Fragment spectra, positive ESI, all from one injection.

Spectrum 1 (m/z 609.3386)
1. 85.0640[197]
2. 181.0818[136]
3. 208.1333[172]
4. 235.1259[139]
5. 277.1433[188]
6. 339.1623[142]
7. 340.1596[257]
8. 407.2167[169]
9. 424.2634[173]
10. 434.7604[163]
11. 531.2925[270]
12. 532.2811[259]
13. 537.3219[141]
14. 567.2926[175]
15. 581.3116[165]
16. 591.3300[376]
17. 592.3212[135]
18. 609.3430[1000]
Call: Neutral losses: H2O to 591.3300, C3H6 to 567.2926, C6H6 to 531.2925. It comes off at 6.8 min.

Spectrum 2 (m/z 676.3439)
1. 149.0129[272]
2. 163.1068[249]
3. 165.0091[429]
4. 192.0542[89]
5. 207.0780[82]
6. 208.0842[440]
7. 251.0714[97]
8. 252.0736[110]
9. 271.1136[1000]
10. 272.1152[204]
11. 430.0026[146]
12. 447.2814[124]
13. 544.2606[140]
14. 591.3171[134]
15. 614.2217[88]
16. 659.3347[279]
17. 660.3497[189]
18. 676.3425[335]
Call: By mass alone: 163.1068 C6H15N2O3+. It comes off at 6.8 min.

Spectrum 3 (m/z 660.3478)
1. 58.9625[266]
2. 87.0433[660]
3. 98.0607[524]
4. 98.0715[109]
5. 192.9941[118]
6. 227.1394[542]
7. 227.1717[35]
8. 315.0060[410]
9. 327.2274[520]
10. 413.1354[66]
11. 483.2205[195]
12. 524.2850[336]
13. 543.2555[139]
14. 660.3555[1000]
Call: By mass alone: 98.0607 C5H8NO+, 87.0433 C4H7O2+. It comes off at 6.9 min.

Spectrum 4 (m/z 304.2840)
1. 55.0549[190] C4H7+
2. 56.0488[459] C3H6N+
3. 57.0542[85]
4. 58.0660[95] C3H8N+
5. 59.0353[145]
6. 60.0439[318] C2H6NO+
7. 71.0846[194] C5H11+
8. 74.0603[163] C3H8NO+
9. 87.0655[55]
10. 88.0754[1000] C4H10NO+
11. 89.0763[200]
12. 118.0862[116] C5H12NO2+ (C12H26O lost)
13. 122.0798[199]
14. 123.0840[59]
15. 242.2485[55] C15H32NO+ (C2H6O2 lost)
16. 256.2574[150]
17. 257.2641[39]
18. 277.1769[65]
Call: Ion formula probably C17H38NO3+. (p = 0.81). It comes off at 7.1 min.
Structure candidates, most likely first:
  3-[dodecyl(2-hydroxyethyl)amino]propane-1,2-diol, CCCCCCCCCCCCN(CCO)CC(O)CO as [M+H]+, p=0.25
  CCCCCCCCCCN(CCO)CCCOCCO as [M+H]+ (in silico), p=0.04
  Methyl 16-hydroxyhexadecanoate, COC(=O)CCCCCCCCCCCCCCCO as [M+NH4]+, p=0.04
  8-hydroxyheptadecanoic acid, CCCCCCCCCC(O)CCCCCCC(=O)O as [M+NH4]+, p=0.03
  none of these, p=0.64

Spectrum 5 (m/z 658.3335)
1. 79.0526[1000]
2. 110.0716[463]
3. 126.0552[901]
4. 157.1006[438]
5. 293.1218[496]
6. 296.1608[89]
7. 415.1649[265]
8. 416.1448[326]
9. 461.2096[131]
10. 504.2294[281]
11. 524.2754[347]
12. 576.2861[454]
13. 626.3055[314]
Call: Neutral losses: CH4O to 626.3055. By mass alone: 157.1006 C12H13+, 126.0552 C6H8NO2+. It comes off at 6.9 min.

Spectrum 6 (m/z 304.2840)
1. 56.0482[25]
2. 57.0689[124] C4H9+
3. 58.0646[88] C3H8N+
4. 59.0318[44]
5. 60.0434[71] C2H6NO+
6. 60.0532[16]
7. 71.0848[30] C5H11+
8. 74.0606[186] C3H8NO+
9. 83.0853[45] C6H11+
10. 88.0745[230]
11. 102.0895[30]
12. 118.0856[61] C5H12NO2+ (C12H26O lost)
13. 122.0806[106] C4H12NO3+ (C13H26 lost)
14. 256.2634[592] C16H34NO+ (CH4O2 lost)
15. 257.2646[128]
16. 258.2686[31]
17. 265.8758[40]
18. 304.2834[1000] C17H38NO3+ (precursor)
Call: Tentatively N,N-bis(2-hydroxyethyl)tridecan-1-amine oxide, CCCCCCCCCCCCC[N+]([O-])(CCO)CCO or a related isomer (C17H37NO3, [M+H]+). (p = 0.54). It comes off at 7.1 min.
Structure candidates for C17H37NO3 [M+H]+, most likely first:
  N,N-bis(2-hydroxyethyl)tridecan-1-amine oxide, CCCCCCCCCCCCC[N+]([O-])(CCO)CCO, p=0.54
  none of these, p=0.46

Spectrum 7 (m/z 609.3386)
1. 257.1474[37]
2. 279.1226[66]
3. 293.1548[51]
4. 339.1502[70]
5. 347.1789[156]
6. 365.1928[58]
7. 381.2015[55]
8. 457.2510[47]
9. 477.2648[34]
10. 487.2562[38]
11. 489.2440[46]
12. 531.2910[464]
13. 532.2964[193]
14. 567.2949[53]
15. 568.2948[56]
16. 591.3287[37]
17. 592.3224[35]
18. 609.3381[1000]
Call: Neutral losses: C6H6 to 531.2910. Tentative formulas, best first: C31H49N2O10+ (score 0.46, explains 85%). It comes off at 7.0 min.

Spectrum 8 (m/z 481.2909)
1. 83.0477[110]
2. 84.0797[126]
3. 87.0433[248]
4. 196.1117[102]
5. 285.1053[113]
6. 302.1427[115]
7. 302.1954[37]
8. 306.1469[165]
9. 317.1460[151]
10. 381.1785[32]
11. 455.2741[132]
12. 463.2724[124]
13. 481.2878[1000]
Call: By mass alone: 87.0433 C4H7O2+, 84.0797 C5H10N+. It comes off at 7.0 min.

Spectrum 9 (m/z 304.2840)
1. 57.0691[489] C4H9+
2. 58.0652[334] C3H8N+
3. 64.9766[404]
4. 71.0858[1000] C5H11+
5. 74.0609[135] C3H8NO+
6. 85.1015[928] C6H13+
7. 86.0598[427] C4H8NO+
8. 122.0816[932] C4H12NO3+ (C13H26 lost)
9. 223.8049[51]
10. 304.2838[381] C17H38NO3+ (precursor)
Call: Likely formula C17H37NO3 ([M+H]+, ion C17H38NO3+). (p = 0.76). It comes off at 6.9 min.
Structure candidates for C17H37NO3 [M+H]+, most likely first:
  N,N-bis(2-hydroxyethyl)tridecan-1-amine oxide, CCCCCCCCCCCCC[N+]([O-])(CCO)CCO, p=0.51
  CCCCCCCCCCCC(C)[N+]([O-])(CCO)CCO (in silico), p=0.03
  none of these, p=0.46

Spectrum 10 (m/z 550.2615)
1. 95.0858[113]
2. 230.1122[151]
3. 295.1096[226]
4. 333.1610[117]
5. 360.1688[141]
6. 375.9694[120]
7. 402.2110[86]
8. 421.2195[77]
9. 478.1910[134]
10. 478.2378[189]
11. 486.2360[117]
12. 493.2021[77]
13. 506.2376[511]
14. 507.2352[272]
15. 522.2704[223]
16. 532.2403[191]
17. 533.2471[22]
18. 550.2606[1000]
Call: Neutral losses: C5H7NO3 to 421.2195. By mass alone: 95.0858 C7H11+. It comes off at 6.9 min.

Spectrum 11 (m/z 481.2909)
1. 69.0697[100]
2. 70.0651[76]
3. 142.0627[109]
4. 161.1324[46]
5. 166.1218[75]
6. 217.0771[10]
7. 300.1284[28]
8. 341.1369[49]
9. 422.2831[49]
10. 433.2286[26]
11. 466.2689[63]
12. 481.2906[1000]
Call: By mass alone: 161.1324 C12H17+, 70.0651 C4H8N+, 69.0697 C5H9+. It comes off at 7.0 min.

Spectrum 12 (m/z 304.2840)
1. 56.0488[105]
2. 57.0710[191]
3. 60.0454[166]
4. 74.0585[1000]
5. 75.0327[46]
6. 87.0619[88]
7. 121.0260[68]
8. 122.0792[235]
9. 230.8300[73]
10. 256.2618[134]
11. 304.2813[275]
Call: Ion formula C17H38NO3+; adduct and structure open. A better scan would help confirm this. Much of the strong signal is not assigned to this ion. It comes off at 6.9 min.

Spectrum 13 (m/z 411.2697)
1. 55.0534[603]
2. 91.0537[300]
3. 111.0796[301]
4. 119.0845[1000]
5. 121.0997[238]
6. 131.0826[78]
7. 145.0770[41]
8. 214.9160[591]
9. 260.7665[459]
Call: By mass alone: 91.0537 C7H7+, 55.0534 C4H7+. It comes off at 7.1 min.

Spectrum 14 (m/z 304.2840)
1. 56.0505[201]
2. 57.0700[230] C4H9+
3. 58.0651[11]
4. 59.0346[33]
5. 60.0455[36]
6. 61.0430[38]
7. 69.0704[33]
8. 74.0611[35]
9. 88.0750[1000] C4H10NO+
10. 90.0779[68]
11. 104.0688[48]
12. 107.0466[73]
13. 118.0869[97] C5H12NO2+ (C12H26O lost)
14. 122.0802[57] C4H12NO3+ (C13H26 lost)
15. 122.9722[32]
16. 226.2498[71]
17. 256.2630[115] C16H34NO+ (CH4O2 lost)
18. 257.2639[75]
Call: Ion formula probably C17H38NO3+. (p = 0.88). It comes off at 7.1 min.
Structure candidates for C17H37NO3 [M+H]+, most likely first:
  3-[dodecyl(2-hydroxyethyl)amino]propane-1,2-diol, CCCCCCCCCCCCN(CCO)CC(O)CO, p=0.38
  none of these, p=0.62

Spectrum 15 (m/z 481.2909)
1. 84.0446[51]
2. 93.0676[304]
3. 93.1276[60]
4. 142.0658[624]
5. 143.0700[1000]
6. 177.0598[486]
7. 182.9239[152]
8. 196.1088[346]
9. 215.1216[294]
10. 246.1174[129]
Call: By mass alone: 142.0658 C10H8N+, 84.0446 C4H6NO+. It comes off at 7.1 min.

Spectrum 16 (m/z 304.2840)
1. 56.0492[516] C3H6N+
2. 57.0698[571] C4H9+
3. 58.0671[527]
4. 60.0429[155]
5. 74.0593[1000] C3H8NO+
6. 118.0856[280] C5H12NO2+ (C12H26O lost)
7. 122.0805[376] C4H12NO3+ (C13H26 lost)
8. 190.0941[14]
9. 289.2105[34]
10. 304.2842[316] C17H38NO3+ (precursor)
Call: Likely formula C17H37NO3 ([M+H]+, ion C17H38NO3+). (p = 0.77). It comes off at 6.9 min.
Structure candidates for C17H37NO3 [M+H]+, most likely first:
  N,N-bis(2-hydroxyethyl)tridecan-1-amine oxide, CCCCCCCCCCCCC[N+]([O-])(CCO)CCO, p=0.51
  CCCCCCCCCCCC(C)[N+]([O-])(CCO)CCO (in silico), p=0.03
  none of these, p=0.46

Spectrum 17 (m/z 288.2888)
1. 57.0701[1000] C4H9+
2. 70.0643[863] C4H8N+
3. 88.0747[342] C4H10NO+
4. 93.0715[159]
5. 117.0680[187]
Call: Ion formula C17H38NO2+; adduct and structure open. (p = 1.00). It comes off at 6.9 min.
Structure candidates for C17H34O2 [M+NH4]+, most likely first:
  Methyl hexadecanoate, CCCCCCCCCCCCCCCC(=O)OC, p=0.30
  Isopropyl myristate, CCCCCCCCCCCCCC(=O)OC(C)C, p=0.11
  7-Methyloctyl octanoate, CCCCCCCC(=O)OCCCCCCC(C)C, p=0.04
  none of these, p=0.55

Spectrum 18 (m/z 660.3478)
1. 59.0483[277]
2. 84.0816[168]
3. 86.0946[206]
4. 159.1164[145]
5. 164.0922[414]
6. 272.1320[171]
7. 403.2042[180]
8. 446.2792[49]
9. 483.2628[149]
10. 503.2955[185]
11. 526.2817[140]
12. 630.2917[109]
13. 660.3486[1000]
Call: By mass alone: 159.1164 C12H15+, 84.0816 C5H10N+, 59.0483 C3H7O+. It comes off at 6.9 min.

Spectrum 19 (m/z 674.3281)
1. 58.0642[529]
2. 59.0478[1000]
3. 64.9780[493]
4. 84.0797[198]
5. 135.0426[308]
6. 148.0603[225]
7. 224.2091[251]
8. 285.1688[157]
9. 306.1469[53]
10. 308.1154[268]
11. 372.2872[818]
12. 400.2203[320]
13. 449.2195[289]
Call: By mass alone: 84.0797 C5H10N+, 58.0642 C3H8N+. It comes off at 6.9 min.

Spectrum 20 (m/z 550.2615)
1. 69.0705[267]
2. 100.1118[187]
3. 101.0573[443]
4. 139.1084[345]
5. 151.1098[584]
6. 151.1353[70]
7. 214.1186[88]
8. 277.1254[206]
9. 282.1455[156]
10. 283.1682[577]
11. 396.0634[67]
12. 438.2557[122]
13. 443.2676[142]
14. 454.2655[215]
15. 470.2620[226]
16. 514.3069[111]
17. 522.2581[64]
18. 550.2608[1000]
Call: By mass alone: 100.1118 C6H14N+, 69.0705 C5H9+. It comes off at 6.8 min.

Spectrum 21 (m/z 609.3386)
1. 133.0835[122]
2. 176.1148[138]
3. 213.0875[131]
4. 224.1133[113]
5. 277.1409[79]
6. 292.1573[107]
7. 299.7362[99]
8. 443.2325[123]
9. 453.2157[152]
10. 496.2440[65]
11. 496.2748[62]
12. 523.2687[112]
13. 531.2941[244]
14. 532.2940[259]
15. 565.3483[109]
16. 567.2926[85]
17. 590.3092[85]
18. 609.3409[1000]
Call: Neutral losses: C3H6 to 567.2926, CO2 to 565.3483, C6H6 to 531.2941. It comes off at 6.8 min.

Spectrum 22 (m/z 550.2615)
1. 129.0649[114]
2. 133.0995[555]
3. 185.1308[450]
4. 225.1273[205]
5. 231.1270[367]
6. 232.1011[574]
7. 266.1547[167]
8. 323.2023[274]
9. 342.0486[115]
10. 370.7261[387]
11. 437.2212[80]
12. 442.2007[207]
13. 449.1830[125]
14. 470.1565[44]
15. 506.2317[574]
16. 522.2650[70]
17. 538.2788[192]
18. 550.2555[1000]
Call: Neutral losses: CO to 522.2650. By mass alone: 129.0649 C5H9N2O2+. It comes off at 6.8 min.

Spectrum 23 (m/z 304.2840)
1. 56.0517[239]
2. 57.0699[781] C4H9+
3. 79.0556[138]
4. 83.0852[49] C6H11+
5. 88.0747[1000] C4H10NO+
6. 114.9155[362]
7. 117.0722[200]
8. 223.8965[66]
Call: Likely formula C17H37NO3 ([M+H]+, ion C17H38NO3+). (p = 0.87). It comes off at 7.1 min.
Structure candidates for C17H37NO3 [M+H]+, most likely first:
  CCCCCCCCCCCN(CCO)CCOCCO (in silico), p=0.11
  3-[dodecyl(2-hydroxyethyl)amino]propane-1,2-diol, CCCCCCCCCCCCN(CCO)CC(O)CO, p=0.09
  2-[3-decoxypropyl(2-hydroxyethyl)amino]ethanol, CCCCCCCCCCOCCCN(CCO)CCO, p=0.05
  none of these, p=0.75

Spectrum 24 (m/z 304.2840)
1. 56.0486[98] C3H6N+
2. 57.0520[146]
3. 57.0688[81] C4H9+
4. 58.0643[85] C3H8N+
5. 60.0431[22]
6. 74.0595[172] C3H8NO+
7. 88.0753[256] C4H10NO+
8. 109.1017[14]
9. 118.0851[153]
10. 122.0804[177] C4H12NO3+ (C13H26 lost)
11. 147.1173[39] C11H15+ (C6H23NO3 lost)
12. 242.2453[30]
13. 256.2642[350] C16H34NO+ (CH4O2 lost)
14. 257.2654[251]
15. 304.2821[1000] C17H38NO3+ (precursor)
Call: Ion formula probably C17H38NO3+. (p = 0.50). It comes off at 7.1 min.

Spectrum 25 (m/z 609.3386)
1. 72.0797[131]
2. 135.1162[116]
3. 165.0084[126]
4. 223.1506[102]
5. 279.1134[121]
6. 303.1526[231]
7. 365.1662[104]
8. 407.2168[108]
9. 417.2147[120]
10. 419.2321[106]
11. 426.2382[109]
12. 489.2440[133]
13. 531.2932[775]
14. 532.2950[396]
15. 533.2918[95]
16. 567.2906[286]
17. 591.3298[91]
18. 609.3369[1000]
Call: Neutral losses: H2O to 591.3298, C3H6 to 567.2906, C6H6 to 531.2932. By mass alone: 135.1162 C10H15+, 72.0797 C4H10N+. It comes off at 6.8 min.

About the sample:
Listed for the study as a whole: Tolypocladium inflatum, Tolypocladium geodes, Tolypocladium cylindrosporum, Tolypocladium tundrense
Mass spectrometer: 6545 Q-TOF LC/MS
Preparation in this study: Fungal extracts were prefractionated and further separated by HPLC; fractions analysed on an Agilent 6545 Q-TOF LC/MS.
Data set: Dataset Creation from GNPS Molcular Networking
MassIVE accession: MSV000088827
